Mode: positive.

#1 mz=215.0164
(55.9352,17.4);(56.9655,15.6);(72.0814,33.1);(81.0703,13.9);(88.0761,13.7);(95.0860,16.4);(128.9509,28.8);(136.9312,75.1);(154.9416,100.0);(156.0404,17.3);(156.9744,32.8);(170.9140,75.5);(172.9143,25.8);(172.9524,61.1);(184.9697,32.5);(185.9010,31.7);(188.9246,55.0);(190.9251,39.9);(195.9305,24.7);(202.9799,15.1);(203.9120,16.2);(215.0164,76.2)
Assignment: No formula scored well. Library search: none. RT 19 s.

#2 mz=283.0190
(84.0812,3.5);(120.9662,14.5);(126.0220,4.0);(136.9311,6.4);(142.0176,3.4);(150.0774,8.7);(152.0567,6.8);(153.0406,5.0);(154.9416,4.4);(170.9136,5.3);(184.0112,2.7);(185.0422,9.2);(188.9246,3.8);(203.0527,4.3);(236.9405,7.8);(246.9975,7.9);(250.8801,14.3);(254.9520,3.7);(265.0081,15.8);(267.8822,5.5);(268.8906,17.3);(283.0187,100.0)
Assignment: Losses from the precursor: HPO3 to 203.0527, H3PO4 to 185.0422, C6H10O5 to 120.9662. No formula scored well. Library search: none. RT 17 s.

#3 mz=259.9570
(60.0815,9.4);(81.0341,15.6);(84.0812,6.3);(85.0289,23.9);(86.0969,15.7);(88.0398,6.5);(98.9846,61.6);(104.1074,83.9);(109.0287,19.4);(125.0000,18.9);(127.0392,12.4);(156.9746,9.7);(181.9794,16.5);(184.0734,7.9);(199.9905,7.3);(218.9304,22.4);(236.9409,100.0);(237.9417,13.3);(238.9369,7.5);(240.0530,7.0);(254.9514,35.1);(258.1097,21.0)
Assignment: No formula scored well. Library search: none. RT 18 s.

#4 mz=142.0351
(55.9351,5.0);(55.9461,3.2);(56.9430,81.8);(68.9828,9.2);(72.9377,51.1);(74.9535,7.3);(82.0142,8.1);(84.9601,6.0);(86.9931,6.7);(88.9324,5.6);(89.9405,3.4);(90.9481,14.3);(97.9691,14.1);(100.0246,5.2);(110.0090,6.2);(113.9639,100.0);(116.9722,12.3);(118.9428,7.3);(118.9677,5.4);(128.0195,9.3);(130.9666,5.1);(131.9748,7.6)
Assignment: Reads as inorganic or metal-containing ion. A better scan would help confirm this. RT 16 s.

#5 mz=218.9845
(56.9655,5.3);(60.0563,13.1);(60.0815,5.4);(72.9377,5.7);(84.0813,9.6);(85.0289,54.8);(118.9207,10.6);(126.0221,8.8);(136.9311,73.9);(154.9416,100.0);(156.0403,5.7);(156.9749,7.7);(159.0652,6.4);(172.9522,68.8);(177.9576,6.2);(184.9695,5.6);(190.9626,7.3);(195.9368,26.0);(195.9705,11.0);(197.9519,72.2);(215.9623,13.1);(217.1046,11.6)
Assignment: Reads as inorganic or metal-containing ion. A better scan would help confirm this. RT 17 s.

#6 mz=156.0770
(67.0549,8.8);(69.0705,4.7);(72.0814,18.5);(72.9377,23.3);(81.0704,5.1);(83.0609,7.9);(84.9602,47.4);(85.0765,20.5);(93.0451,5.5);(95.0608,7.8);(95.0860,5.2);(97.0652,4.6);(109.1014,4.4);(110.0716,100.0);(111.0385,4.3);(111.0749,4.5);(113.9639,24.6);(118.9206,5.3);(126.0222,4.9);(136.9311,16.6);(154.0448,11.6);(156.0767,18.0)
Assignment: [M+H]+ of C6H9N3O2; best candidate, uncertain: histidine, NC(Cc1c[nH]cn1)C(=O)O. Class: Carboxylic acids and derivatives. RT 18 s.
Peak assignments: m/z 67.0549 C5H7+ loss of CH3N3O2 | m/z 69.0705 C5H9+ loss of CHN3O2 | m/z 72.0814 C4H10N+ loss of C2N2O2 | m/z 83.0609 C4H7N2+ loss of C2H3NO2 | m/z 85.0765 C4H9N2+ loss of C2HNO2 | m/z 93.0451 C5H5N2+ loss of CH5NO2 | m/z 95.0608 C5H7N2+ loss of CH3NO2 | m/z 110.0716 C5H8N3+ loss of CH2O2 | m/z 156.0767 C6H10N3O2+ (precursor)
Possible structures for C6H9N3O2 [M+H]+ (probability): histidine, NC(Cc1c[nH]cn1)C(=O)O 0.51 | not listed 0.49

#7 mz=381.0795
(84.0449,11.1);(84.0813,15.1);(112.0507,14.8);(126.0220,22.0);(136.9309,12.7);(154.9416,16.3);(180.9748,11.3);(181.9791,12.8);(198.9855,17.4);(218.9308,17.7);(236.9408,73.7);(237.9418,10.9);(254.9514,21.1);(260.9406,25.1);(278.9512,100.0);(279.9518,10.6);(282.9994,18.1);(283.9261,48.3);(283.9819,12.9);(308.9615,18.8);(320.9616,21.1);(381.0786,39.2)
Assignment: Reads as inorganic or metal-containing ion. RT 17 s.

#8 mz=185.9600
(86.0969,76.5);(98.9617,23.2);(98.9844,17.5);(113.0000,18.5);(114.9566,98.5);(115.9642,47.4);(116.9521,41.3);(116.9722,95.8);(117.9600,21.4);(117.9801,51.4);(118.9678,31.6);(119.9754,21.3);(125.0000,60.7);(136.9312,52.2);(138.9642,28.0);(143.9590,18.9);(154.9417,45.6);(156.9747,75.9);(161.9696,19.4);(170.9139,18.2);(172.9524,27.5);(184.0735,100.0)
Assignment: Reads as inorganic or metal-containing ion. RT 18 s.

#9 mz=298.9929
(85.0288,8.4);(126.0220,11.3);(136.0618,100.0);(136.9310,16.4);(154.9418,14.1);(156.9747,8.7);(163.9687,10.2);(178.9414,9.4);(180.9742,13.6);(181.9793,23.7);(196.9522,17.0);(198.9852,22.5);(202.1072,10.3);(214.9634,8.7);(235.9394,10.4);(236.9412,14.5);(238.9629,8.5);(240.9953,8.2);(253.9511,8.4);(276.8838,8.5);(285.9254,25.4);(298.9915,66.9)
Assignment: By mass alone: 85.0288 C4H5O2+. No formula scored well. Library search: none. RT 17 s.

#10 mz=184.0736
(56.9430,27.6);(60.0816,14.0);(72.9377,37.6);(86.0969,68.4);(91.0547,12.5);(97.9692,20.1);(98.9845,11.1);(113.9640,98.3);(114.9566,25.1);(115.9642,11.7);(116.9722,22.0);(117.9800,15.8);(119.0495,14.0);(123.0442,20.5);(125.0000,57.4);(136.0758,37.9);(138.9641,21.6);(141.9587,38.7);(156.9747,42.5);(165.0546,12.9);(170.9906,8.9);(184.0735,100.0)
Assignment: The ion is C5H15NO4P+. Much of the strong signal is not assigned to this ion. RT 16 s.

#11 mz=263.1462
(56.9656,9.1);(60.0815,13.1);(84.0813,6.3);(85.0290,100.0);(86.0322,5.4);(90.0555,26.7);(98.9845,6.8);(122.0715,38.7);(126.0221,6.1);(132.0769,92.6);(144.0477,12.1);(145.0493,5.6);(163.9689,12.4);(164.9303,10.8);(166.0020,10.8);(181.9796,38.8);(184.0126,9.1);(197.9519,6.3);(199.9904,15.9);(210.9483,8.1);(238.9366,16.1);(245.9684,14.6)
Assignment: [2M+H]+ of C4H9N3O2; best candidate, uncertain: Creatine, CN(CC(=O)O)C(=N)N. This ion alone may not settle the call. RT 19 s.
Peak assignments: m/z 60.0815 C3H10N+ | m/z 84.0813 C5H10N+ | m/z 85.0290 C4H5O2+ | m/z 90.0555 C3H8NO2+ | m/z 122.0715 C6H8N3+ | m/z 132.0769 C4H10N3O2+

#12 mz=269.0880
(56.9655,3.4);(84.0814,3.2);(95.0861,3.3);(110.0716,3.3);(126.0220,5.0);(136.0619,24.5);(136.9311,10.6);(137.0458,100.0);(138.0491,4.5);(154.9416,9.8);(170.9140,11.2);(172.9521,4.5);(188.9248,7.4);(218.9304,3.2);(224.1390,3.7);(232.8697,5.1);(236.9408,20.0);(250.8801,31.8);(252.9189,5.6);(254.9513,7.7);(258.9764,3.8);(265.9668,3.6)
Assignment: [M+H]+ of C10H12N4O5; a weak lead is Inosine, O=c1nc[nH]c2c1ncn2C1OC(CO)C(O)C1O or something close to it. RT 18 s.
Peak assignments: m/z 136.0619 C4H10NO4+ | m/z 137.0458 C5H5N4O+
Possible structures for C10H12N4O5 [M+H]+ (probability): Inosine, O=c1nc[nH]c2c1ncn2C1OC(CO)C(O)C1O 0.29 | Allopurinol riboside, OCC1OC(n2ncc3c(O)ncnc32)C(O)C1O 0.19 | not listed 0.52

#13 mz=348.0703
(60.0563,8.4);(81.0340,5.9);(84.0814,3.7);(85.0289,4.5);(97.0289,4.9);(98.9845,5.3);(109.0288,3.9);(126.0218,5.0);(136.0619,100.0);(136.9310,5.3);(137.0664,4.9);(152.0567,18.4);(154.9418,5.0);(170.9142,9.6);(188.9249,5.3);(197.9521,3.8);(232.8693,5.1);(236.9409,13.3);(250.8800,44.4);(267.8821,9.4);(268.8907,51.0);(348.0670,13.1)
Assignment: Ion C10H15N5O7P+, likely [M+H]+ of C10H14N5O7P; structure open. A better scan would help confirm this. RT 20 s.
Peak assignments: m/z 81.0340 C5H5O+ | m/z 85.0289 C4H5O2+ | m/z 97.0289 C5H5O2+ | m/z 98.9845 H4O4P+
Possible structures for C10H14N5O7P [M+H]+ (probability): 2'-Adenylic acid, Nc1ncnc2c1ncn2C1OC(CO)C(O)C1OP(=O)(O)O 0.42 | 3'-AMP, Nc1ncnc2c1ncn2C1OC(CO)C(OP(=O)(O)O)C1O 0.17 | adenosine 5'-monophosphate, Nc1ncnc2c1ncn2C1OC(COP(=O)(O)O)C(O)C1O 0.03 | not listed 0.38

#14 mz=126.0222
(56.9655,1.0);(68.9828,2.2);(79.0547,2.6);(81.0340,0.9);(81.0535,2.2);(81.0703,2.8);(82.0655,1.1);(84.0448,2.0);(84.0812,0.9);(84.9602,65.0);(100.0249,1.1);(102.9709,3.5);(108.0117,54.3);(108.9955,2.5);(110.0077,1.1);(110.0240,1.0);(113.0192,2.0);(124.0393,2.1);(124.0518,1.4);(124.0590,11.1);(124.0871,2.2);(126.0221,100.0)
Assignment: The ion is C2H8NO3S+. RT 19 s.

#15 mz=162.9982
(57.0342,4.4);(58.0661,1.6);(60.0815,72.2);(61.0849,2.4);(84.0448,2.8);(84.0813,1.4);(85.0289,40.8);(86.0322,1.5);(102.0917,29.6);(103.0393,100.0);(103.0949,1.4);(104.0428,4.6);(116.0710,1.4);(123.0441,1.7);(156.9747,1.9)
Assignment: Reads as inorganic or metal-containing ion. A better scan would help confirm this. RT 15 s.

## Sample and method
Source: Mus musculus
Mass spectrometer: Q Exactive
Material: heart slices
Method: C8 column, positive mode, Q Exactive
Extract: methanol-water (1:1)
Latitude and longitude as deposited: 35.19 N, 97.44 W
Title: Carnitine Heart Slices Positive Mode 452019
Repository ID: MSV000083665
